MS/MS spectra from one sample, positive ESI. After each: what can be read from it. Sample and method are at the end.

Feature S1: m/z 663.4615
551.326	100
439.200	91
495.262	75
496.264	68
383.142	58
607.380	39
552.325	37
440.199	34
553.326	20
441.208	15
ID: [M+H]+ of C42H63O4P, probably Tris(2,4-di-tert-butylphenyl)phosphate, CC(C)(C)c1ccc(OP(=O)(Oc2ccc(C(C)(C)C)cc2C(C)(C)C)Oc2ccc(C(C)(C)C)cc2C(C)(C)C)c(C(C)(C)C)c1. Likely class: Organic phosphoric acids and derivatives. Retention 463 s.
Peak formulas, by exact mass: 383.142 C22H24O4P+; 439.200 C26H32O4P+; 495.262 C30H40O4P+; 551.326 C34H48O4P+
Chance of each structure for C42H63O4P [M+H]+: 0.82 Tris(2,4-di-tert-butylphenyl)phosphate, CC(C)(C)c1ccc(OP(=O)(Oc2ccc(C(C)(C)C)cc2C(C)(C)C)Oc2ccc(C(C)(C)C)cc2C(C)(C)C)c(C(C)(C)C)c1; 0.18 none of these

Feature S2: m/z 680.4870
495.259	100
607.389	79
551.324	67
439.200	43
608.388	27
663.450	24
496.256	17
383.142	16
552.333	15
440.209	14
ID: Composition C42H67NO4P+; not identified further. Likely class: Organic phosphoric acids and derivatives. Retention 463 s.
Peak formulas, by exact mass: 383.142 C22H24O4P+; 439.200 C26H32O4P+; 496.256 C29H39NO4P+; 551.324 C34H48O4P+; 607.389 C38H56O4P+; 608.388 C37H55NO4P+; 663.450 C42H64O4P+

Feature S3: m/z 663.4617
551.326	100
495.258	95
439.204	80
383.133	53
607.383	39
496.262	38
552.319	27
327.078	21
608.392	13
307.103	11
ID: [M+H]+ of C42H63O4P, probably Tris(2,4-di-tert-butylphenyl)phosphate, CC(C)(C)c1ccc(OP(=O)(Oc2ccc(C(C)(C)C)cc2C(C)(C)C)Oc2ccc(C(C)(C)C)cc2C(C)(C)C)c(C(C)(C)C)c1. Much of the strong signal is not assigned to this ion. Retention 473 s.

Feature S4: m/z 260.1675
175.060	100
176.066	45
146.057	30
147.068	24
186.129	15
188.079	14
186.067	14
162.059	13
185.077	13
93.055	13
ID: Ion formula probably C16H22NO2+. Retention 477 s.

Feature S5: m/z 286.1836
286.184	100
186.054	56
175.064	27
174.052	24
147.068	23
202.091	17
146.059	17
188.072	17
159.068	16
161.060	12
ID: Ion C18H24NO2+, likely [M+H]+ of C18H23NO2; structure open. A better scan would help confirm this. Retention 478 s.
Peak formulas, by exact mass: 146.059 C9H8NO+; 161.060 C10H9O2+; 186.054 C11H8NO2+; 188.072 C11H10NO2+; 286.184 C18H24NO2+ (precursor)
Chance of each structure for C18H23NO2 [M+H]+: 0.27 1-hydroxy-2-(non-1-en-1-yl)quinolin-4-one, CCCCCCCC=Cc1cc(=O)c2ccccc2n1O; 0.05 CCCCCCCC=Cc1[nH]c2ccccc2c(=O)c1O (in silico); 0.68 none of these

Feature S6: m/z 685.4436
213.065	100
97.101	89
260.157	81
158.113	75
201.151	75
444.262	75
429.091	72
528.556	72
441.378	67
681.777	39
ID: Ion formula probably C42H63NaO4P+. Another ion of the same compound would help confirm this. Retention 492 s.

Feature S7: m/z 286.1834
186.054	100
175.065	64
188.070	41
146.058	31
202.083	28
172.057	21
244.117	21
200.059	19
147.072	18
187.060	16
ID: Ion formula probably C18H24NO2+. A better scan would help confirm this. Retention 492 s.

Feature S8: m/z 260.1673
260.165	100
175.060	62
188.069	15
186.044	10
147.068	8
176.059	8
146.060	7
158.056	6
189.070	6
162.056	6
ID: Ion formula probably C16H22NO2+. Retention 496 s.

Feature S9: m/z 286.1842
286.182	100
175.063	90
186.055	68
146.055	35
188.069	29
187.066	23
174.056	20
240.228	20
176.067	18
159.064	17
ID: Ion formula probably C18H24NO2+. A better scan would help confirm this. Retention 502 s.

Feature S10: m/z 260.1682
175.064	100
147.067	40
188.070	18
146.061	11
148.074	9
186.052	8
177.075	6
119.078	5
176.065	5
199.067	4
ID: Ion C16H22NO2+, likely [M+H]+ of C16H21NO2; structure open. Retention 506 s.
Peak formulas, by exact mass: 146.061 C9H8NO+; 148.074 C9H10NO+; 188.070 C11H10NO2+
Chance of each structure for C16H21NO2 [M+H]+: 0.38 2-heptyl-3-hydroxy-4(1H)-Quinolone, CCCCCCCc1nc2ccccc2c(O)c1O; 0.62 none of these

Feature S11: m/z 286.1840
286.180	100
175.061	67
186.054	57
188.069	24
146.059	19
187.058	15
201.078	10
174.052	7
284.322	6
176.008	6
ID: Likely calcium adduct ion: CaC15H29NNa+. Retention 506 s.

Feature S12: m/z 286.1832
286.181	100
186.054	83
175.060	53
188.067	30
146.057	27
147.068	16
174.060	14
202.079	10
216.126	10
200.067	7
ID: Likely calcium adduct ion: CaC15H29NNa+. Retention 511 s.

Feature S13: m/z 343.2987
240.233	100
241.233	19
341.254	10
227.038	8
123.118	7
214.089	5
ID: Ion formula probably C19H39N2O3+. Retention 511 s.
Peak formulas, by exact mass: 123.118 C9H15+; 240.233 C15H30NO+

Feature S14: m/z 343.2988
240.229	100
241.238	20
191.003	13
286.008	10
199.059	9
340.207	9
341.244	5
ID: Ion formula probably C19H39N2O3+. Retention 513 s.
Peak formulas, by exact mass: 240.229 C15H30NO+

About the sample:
Organism: Pseudomonas aeruginosa
Instrument: microTOF LC
Sample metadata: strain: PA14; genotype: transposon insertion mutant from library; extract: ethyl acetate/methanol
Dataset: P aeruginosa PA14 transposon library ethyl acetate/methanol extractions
